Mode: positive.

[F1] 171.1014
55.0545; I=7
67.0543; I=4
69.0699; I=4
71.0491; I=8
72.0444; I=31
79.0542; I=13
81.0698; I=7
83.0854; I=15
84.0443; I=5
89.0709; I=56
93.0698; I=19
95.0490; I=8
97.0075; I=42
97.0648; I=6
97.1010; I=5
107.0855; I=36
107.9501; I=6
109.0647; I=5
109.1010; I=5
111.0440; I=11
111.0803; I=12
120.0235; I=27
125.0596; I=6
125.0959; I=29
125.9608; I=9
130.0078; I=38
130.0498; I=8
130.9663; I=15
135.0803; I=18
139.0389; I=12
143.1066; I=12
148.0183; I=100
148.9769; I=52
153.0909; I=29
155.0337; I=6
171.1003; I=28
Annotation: Ion C9H15O3+, likely [M+H]+ of C9H14O3; structure open. Eluted at 2.3 min.

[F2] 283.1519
71.0491; I=1 [C4H7O+]
81.0334; I=1 [C5H5O+]
81.0699; I=1 [C6H9+]
87.0441; I=1 [C4H7O2+]
89.0596; I=17 [C4H9O2+]
93.0698; I=1 [C7H9+]
95.0490; I=2 [C6H7O+]
95.0855; I=2 [C7H11+]
97.0649; I=1 [C6H9O+]
99.0439; I=7 [C5H7O2+]
101.0597; I=2 [C5H9O2+]
107.0702; I=1 [C4H11O3+]
107.0855; I=1 [C8H11+]
109.0647; I=2 [C7H9O+]
109.1012; I=1 [C8H13+]
111.0802; I=1 [C7H11O+]
123.0800; I=1 [C8H11O+]
125.0596; I=1 [C7H9O2+]
133.0858; I=9
149.0959; I=1 [C10H13O+]
153.0904; I=1 [C9H13O2+]
159.1167; I=1 [C12H15+]
165.0901; I=1 [C10H13O2+]
177.1120; I=2 [C8H17O4+]
183.1015; I=1 [C10H15O3+]
187.1117; I=1 [C13H15O+ (loss of H9NaO4)]
189.0903; I=2
205.1216; I=3 [C13H17O2+ (loss of H7NaO3)]
207.1013; I=1
223.1325; I=1 [C13H19O3+ (loss of H5NaO2)]
225.1094; I=3 [C10H18NaO4+ (loss of C3H6O)]
239.1482; I=4
247.1323; I=3
265.1013; I=2
265.1422; I=10
283.1512; I=100 [C13H24NaO5+ precursor]
Annotation: Tentative composition C13H24NaO5+. This scan alone may not settle the call. Estimated probability 0.66. Eluted at 2.3 min.

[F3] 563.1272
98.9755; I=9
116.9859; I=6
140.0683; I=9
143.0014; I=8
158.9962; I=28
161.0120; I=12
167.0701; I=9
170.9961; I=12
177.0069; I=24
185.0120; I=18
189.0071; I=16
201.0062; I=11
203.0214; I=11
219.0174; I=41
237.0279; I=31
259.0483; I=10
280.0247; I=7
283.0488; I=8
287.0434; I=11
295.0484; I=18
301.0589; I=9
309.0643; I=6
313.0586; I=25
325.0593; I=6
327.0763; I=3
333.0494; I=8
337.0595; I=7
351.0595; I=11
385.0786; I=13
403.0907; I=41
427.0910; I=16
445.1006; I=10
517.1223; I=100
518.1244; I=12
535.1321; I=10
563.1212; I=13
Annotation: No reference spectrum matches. No formula scored well. Losses from the precursor: CH2O2 to 517.1223. Small ions: 167.0701 C9H11O3+. Eluted at 2.3 min.

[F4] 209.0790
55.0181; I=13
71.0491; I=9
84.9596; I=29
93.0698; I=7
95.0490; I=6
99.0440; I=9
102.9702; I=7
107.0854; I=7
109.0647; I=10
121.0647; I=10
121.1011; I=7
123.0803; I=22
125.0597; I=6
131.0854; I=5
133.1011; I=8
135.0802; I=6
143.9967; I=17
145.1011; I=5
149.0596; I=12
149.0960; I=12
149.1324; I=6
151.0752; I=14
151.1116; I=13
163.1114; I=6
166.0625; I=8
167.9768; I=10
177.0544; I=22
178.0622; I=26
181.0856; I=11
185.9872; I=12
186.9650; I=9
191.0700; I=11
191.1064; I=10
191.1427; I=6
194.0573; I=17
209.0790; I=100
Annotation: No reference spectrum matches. No formula scored well. Small ions: 151.0752 C9H11O2+, 149.0960 C10H13O+, 135.0802 C9H11O+, 131.0854 C10H11+, 125.0597 C7H9O2+, 123.0803 C8H11O+, 121.1011 C9H13+, 121.0647 C8H9O+, 109.0647 C7H9O+, 107.0854 C8H11+, 99.0440 C5H7O2+, 95.0490 C6H7O+, 93.0698 C7H9+, 71.0491 C4H7O+, 55.0181 C3H3O+. Eluted at 2.4 min.

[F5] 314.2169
59.0494; I=3
87.0439; I=2
89.0596; I=49 [C4H9O2+]
91.0541; I=6 [C7H7+]
105.0334; I=15 [C7H5O+]
133.0858; I=33
141.0907; I=4
149.0239; I=2
149.0596; I=100 [C9H9O2+]
151.0962; I=3
175.1193; I=3
177.1120; I=6
195.1225; I=3
212.1643; I=4 [C12H22NO2+]
239.1486; I=27 [C10H23O6+ (loss of C3H9NO)]
274.0778; I=9
297.1905; I=22 [C13H29O7+ (loss of NH3)]
Annotation: Tentatively hexaethylene glycol monomethyl ether, COCCOCCOCCOCCOCCOCCO (C13H28O7, [M+NH4]+). Estimated probability 0.69. Eluted at 2.4 min.
Structure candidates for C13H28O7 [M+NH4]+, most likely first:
hexaethylene glycol monomethyl ether, COCCOCCOCCOCCOCCOCCO: 0.69
not listed: 0.31

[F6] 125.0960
55.0181; I=4 [C3H3O+ (loss of C5H10)]
55.0545; I=12 [C4H7+ (loss of C4H6O)]
57.0337; I=3 [C3H5O+ (loss of C5H8)]
57.0701; I=2
65.0387; I=11 [C5H5+ (loss of C3H8O)]
67.0543; I=5 [C5H7+ (loss of C3H6O)]
69.0335; I=9 [C4H5O+ (loss of C4H8)]
69.0699; I=5 [C5H9+ (loss of C3H4O)]
79.0542; I=22 [C6H7+ (loss of C2H6O)]
80.0494; I=6
80.0575; I=1
81.0334; I=2
81.0699; I=19 [C6H9+ (loss of C2H4O)]
82.0652; I=2
82.0731; I=2
83.0490; I=52 [C5H7O+ (loss of C3H6)]
83.0853; I=4 [C6H11+ (loss of C2H2O)]
84.0444; I=4
84.9596; I=15
91.0543; I=4 [C7H7+ (loss of CH6O)]
93.0335; I=5
97.0283; I=8
97.0647; I=17 [C6H9O+ (loss of C2H4)]
97.1011; I=4 [C7H13+ (loss of CO)]
98.0601; I=3
102.9702; I=4
105.0700; I=4
107.0490; I=2
107.0854; I=59 [C8H11+ (loss of H2O)]
108.0443; I=5
108.0887; I=5
109.0647; I=3 [C7H9O+ (loss of CH4)]
111.0440; I=38
112.0474; I=2
120.9805; I=3
125.0960; I=100 [C8H13O+ precursor]
Annotation: Ion C8H13O+, likely [M+H]+ of C8H12O; structure open. Estimated probability 0.80. Eluted at 2.4 min.

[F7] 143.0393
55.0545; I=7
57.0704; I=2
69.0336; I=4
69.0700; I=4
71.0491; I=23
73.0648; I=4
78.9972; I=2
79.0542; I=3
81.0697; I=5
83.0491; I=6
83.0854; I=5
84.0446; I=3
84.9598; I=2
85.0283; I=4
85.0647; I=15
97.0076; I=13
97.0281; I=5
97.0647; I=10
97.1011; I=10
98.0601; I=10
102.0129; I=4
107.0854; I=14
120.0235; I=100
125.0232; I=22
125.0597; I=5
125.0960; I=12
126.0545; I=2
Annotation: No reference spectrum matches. No formula scored well. Small ions: 98.0601 C5H8NO+, 97.0647 C6H9O+, 83.0491 C5H7O+, 71.0491 C4H7O+, 55.0545 C4H7+. Eluted at 2.4 min.

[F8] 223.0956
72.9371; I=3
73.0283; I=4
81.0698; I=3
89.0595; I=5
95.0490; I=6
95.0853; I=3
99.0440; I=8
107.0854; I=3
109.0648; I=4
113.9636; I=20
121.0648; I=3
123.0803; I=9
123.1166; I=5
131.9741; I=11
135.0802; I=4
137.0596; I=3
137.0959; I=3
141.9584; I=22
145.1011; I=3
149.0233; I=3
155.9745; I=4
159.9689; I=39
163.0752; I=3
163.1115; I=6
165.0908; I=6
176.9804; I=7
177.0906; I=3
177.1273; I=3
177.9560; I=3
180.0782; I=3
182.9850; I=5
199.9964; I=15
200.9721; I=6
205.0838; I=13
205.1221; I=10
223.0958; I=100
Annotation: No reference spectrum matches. No formula scored well. Small ions: 165.0908 C10H13O2+, 163.1115 C11H15O+, 145.1011 C11H13+, 137.0959 C9H13O+, 137.0596 C8H9O2+, 135.0802 C9H11O+, 123.1166 C9H15+, 123.0803 C8H11O+, 121.0648 C8H9O+, 109.0648 C7H9O+, 107.0854 C8H11+, 99.0440 C5H7O2+, 95.0853 C7H11+, 95.0490 C6H7O+, 89.0595 C4H9O2+, 81.0698 C6H9+, 73.0283 C3H5O2+. Eluted at 2.4 min.

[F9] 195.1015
72.9370; I=11
89.0596; I=51
90.9475; I=4
93.0698; I=8 [C7H9+]
95.0490; I=6 [C6H7O+]
97.0646; I=5 [C6H9O+ (loss of C5H6O2)]
99.0439; I=8 [C5H7O2+ (loss of C6H8O)]
105.0698; I=5 [C8H9+ (loss of C3H6O3)]
107.0490; I=34 [C7H7O+ (loss of C4H8O2)]
107.0854; I=11 [C8H11+ (loss of C3H4O3)]
109.0647; I=7 [C7H9O+ (loss of C4H6O2)]
111.0439; I=23 [C6H7O2+ (loss of C5H8O)]
113.9636; I=100
121.0646; I=5 [C8H9O+ (loss of C3H6O2)]
121.1012; I=5 [C9H13+ (loss of C2H2O3)]
125.0596; I=37 [C7H9O2+ (loss of C4H6O)]
126.0629; I=6
131.0359; I=6
131.0853; I=6 [C10H11+ (loss of CH2O2 + H2O)]
131.9741; I=82
133.0858; I=12
135.0439; I=12 [C8H7O2+ (loss of C3H8O)]
135.0802; I=35 [C9H11O+ (loss of C2H4O2)]
136.0751; I=5
143.0540; I=8
149.0959; I=16 [C10H13O+ (loss of CH2O2)]
152.0593; I=12
153.0544; I=58 [C8H9O3+ (loss of C3H6)]
153.0906; I=10 [C9H13O2+ (loss of C2H2O)]
154.0579; I=17
154.9902; I=12
159.0803; I=5 [C11H11O+ (loss of 2 H2O)]
163.0751; I=27 [C10H11O2+ (loss of CH4O)]
167.0700; I=24 [C9H11O3+ (loss of C2H4)]
177.0908; I=15 [C11H13O2+ (loss of H2O)]
195.1011; I=60 [C11H15O3+ precursor]
Annotation: Ion C11H15O3+, likely [M+H]+ of C11H14O3; structure open. Estimated probability 0.86. Eluted at 2.5 min.

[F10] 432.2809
59.0493; I=2
69.0335; I=2
72.0808; I=21
73.0283; I=5 [C3H5O2+]
73.0647; I=4
86.0963; I=3
87.0440; I=100 [C4H7O2+]
88.0472; I=2
89.0596; I=20 [C4H9O2+]
95.0492; I=4 [C6H7O+]
103.0389; I=2
113.0596; I=12 [C6H9O2+]
117.0908; I=2
123.0801; I=2
127.0388; I=5 [C6H7O3+]
131.0702; I=18 [C6H11O3+]
133.0858; I=14
149.0957; I=2
157.0857; I=5 [C8H13O3+]
175.0707; I=2
175.0965; I=14 [C8H15O4+]
177.1122; I=3
203.0655; I=3
207.1378; I=7 [C13H19O2+]
219.1210; I=4
245.1385; I=2
263.1489; I=3
269.1849; I=3
284.1244; I=4
351.2002; I=12 [C16H31O8+ (loss of C2H11NO2)]
352.2027; I=2
414.2672; I=5
432.2802; I=10 [C18H42NO10+ precursor]
Annotation: Tentative composition C18H42NO10+. Likely class: Organooxygen compounds. Estimated probability 0.81. Eluted at 2.5 min.

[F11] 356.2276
59.0492; I=3
70.0652; I=6
73.0284; I=38 [C3H5O2+]
83.0490; I=8 [C5H7O+]
87.0440; I=21 [C4H7O2+]
89.0596; I=88 [C4H9O2+]
95.0491; I=3
99.0442; I=6 [C5H7O2+]
101.0596; I=30 [C5H9O2+]
103.0388; I=19 [C4H7O3+]
107.0854; I=3
109.0649; I=4
117.0544; I=7 [C5H9O3+]
123.0434; I=3
131.0704; I=3
133.0858; I=80
134.0890; I=2
145.0495; I=4
151.0754; I=2
177.1119; I=26 [C8H17O4+]
195.1230; I=4
205.1076; I=9
221.1376; I=4
235.1172; I=4
239.1274; I=2
239.1483; I=14 [C10H23O6+]
255.0320; I=8
283.1748; I=100 [C12H27O7+ (loss of C3H7NO)]
284.1793; I=7
293.1612; I=8
311.0583; I=6
311.1693; I=52 [C13H27O8+ (loss of C2H7N)]
315.0504; I=3
337.1626; I=8
339.1799; I=4
356.2271; I=75 [C15H34NO8+ precursor]
Annotation: Tentative composition C15H34NO8+. Estimated probability 0.51. Eluted at 2.5 min.
Structure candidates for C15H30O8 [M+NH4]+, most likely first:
CCOC(=O)CCOCCOCCOCCOCCOCCO: 0.06
O=CCCOCCOCCOCCOCCOCCOCCO (in silico): 0.05
OCCOCCOCCOCCOCCOCCOCC1CO1: 0.04
not listed: 0.85

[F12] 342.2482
59.0494; I=5 [C3H7O+]
73.0283; I=4
87.0440; I=14 [C4H7O2+]
89.0596; I=100 [C4H9O2+]
90.0629; I=3
103.0388; I=6 [C4H7O3+]
103.0753; I=5 [C5H11O2+]
105.0334; I=13 [C7H5O+]
107.0701; I=4
131.0701; I=3
133.0858; I=80
134.0891; I=3
147.1017; I=3
151.0963; I=8 [C6H15O4+]
163.0751; I=23 [C10H11O2+]
177.1119; I=15 [C8H17O4+]
181.0492; I=12
195.1227; I=8 [C8H19O5+]
210.1682; I=4
221.1375; I=2
239.1486; I=90 [C10H23O6+]
240.1519; I=5
297.1903; I=98 [C13H29O7+ (loss of C2H7N)]
298.1936; I=9
323.2515; I=9
342.2491; I=11 [C15H36NO7+ precursor]
Annotation: Ion C15H36NO7+, likely [M+NH4]+ of C15H32O7; structure open. Estimated probability 0.79. Eluted at 2.5 min.

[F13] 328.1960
73.0284; I=37 [C3H5O2+]
87.0439; I=4 [C4H7O2+]
89.0596; I=100 [C4H9O2+ from *CCOCCO]
90.0630; I=4
101.0597; I=4 [C5H9O2+]
107.0702; I=3
117.0545; I=3
133.0858; I=61
134.0891; I=4
177.1120; I=16 [C8H17O4+ from *CCOCCOCCOCCO]
195.1226; I=3
205.1067; I=3
239.1489; I=4
283.1748; I=38 [C12H27O7+ (loss of CH3NO)]
284.1783; I=3
311.1696; I=10 [C13H27O8+ (loss of NH3)]
Annotation: [M+NH4]+ of C13H26O8, probably O=COCCOCCOCCOCCOCCOCCO. Likely class: Carboxylic acids and derivatives. Estimated probability 0.75. Eluted at 2.5 min.
Structure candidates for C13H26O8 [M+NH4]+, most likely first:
O=COCCOCCOCCOCCOCCOCCO: 0.75
not listed: 0.25

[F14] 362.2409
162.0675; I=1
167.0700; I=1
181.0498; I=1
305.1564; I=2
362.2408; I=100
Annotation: Composition C18H33N3NaO3+; not identified further. This ion alone may not settle the call. Eluted at 2.5 min.

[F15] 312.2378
57.0339; I=4
59.0494; I=61 [C3H7O+]
71.0492; I=3
73.0284; I=22 [C3H5O2+]
74.0317; I=3
85.0286; I=2
87.0440; I=17 [C4H7O2+]
89.0596; I=94 [C4H9O2+]
90.0629; I=9
91.0541; I=27 [C7H7+]
93.0698; I=3
95.0855; I=3
99.0441; I=4
99.0803; I=3
101.0597; I=11 [C5H9O2+]
103.0753; I=5 [C5H11O2+]
107.0704; I=6 [C4H11O3+]
109.0647; I=3
117.0908; I=17 [C6H13O2+]
125.0962; I=3
133.0858; I=42
134.0890; I=6
149.0233; I=11
151.0388; I=23
151.0755; I=5 [C9H11O2+]
151.0963; I=99 [C6H15O4+]
152.0998; I=3
191.1275; I=5
209.1381; I=28 [C9H21O5+]
211.0756; I=8
212.0784; I=12
248.8993; I=4
254.0893; I=3
267.1799; I=100 [C12H27O6+ (loss of C2H7N)]
268.1837; I=7
295.1534; I=3
Annotation: Tentative composition C14H34NO6+. Estimated probability 0.59. Eluted at 2.5 min.

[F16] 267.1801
57.0337; I=6 [C3H5O+]
59.0494; I=100 [C3H7O+]
85.0646; I=4 [C5H9O+]
89.0596; I=70 [C4H9O2+]
95.0489; I=4 [C6H7O+]
95.0853; I=4 [C7H11+]
99.0440; I=15 [C5H7O2+]
101.0597; I=6 [C5H9O2+]
107.0702; I=5 [C4H11O3+]
107.0853; I=6 [C8H11+]
109.0646; I=7 [C7H9O+]
111.0803; I=5 [C7H11O+]
117.0908; I=11 [C6H13O2+]
121.1011; I=5 [C9H13+]
123.0803; I=8 [C8H11O+]
125.0596; I=8 [C7H9O2+]
133.0858; I=24
139.0753; I=4
141.0906; I=4
145.1008; I=4
149.0958; I=7 [C10H13O+]
151.0963; I=49 [C6H15O4+]
163.1111; I=4
167.1065; I=12 [C10H15O2+]
173.0961; I=5
178.0624; I=6
189.1270; I=9
191.1066; I=11
207.1377; I=6
209.1168; I=42
209.1377; I=9 [C9H21O5+ (loss of C3H6O)]
213.1272; I=5
231.1376; I=10
249.1109; I=9
249.1480; I=24
267.1780; I=5 [C12H27O6+ precursor]
Annotation: Tentative composition C12H27O6+. Estimated probability 0.56. Eluted at 2.5 min.

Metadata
Source given for the study: built environment
Instrument: Q Exactive
Sample metadata: material: metal surface swab; extract: 50% ethanol; method: C18 positive ESI Q Exactive Plus; surface location: water_fountain; setting: office building
Data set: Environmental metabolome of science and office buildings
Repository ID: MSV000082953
